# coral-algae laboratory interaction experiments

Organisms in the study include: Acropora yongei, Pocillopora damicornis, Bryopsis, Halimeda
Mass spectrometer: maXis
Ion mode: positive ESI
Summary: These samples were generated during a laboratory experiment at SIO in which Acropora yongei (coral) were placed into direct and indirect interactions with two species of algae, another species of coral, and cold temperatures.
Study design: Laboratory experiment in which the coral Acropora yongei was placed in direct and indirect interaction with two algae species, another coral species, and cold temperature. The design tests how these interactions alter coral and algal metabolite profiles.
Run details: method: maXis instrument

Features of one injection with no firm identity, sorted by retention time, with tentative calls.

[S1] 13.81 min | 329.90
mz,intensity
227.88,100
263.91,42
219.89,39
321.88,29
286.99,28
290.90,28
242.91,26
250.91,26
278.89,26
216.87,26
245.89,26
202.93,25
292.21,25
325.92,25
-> Reads as inorganic or metal-containing ion. Confidence 0.65.

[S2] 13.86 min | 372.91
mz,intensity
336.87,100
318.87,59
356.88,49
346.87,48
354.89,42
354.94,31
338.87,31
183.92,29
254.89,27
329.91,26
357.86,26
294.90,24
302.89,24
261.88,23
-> Reads as inorganic or metal-containing ion. Confidence 0.65.

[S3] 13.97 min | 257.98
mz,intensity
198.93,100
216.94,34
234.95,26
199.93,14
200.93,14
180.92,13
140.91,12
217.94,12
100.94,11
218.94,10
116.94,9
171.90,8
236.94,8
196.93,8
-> Reads as inorganic or metal-containing ion. Confidence 0.65.

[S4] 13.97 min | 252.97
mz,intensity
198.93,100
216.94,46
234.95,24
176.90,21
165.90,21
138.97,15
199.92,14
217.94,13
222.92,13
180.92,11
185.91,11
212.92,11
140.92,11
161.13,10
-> Reads as inorganic or metal-containing ion. Confidence 0.65.

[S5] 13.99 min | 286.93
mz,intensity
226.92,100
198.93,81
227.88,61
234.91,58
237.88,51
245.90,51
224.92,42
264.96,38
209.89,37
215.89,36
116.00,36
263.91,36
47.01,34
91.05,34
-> Reads as inorganic or metal-containing ion. Confidence 0.65.
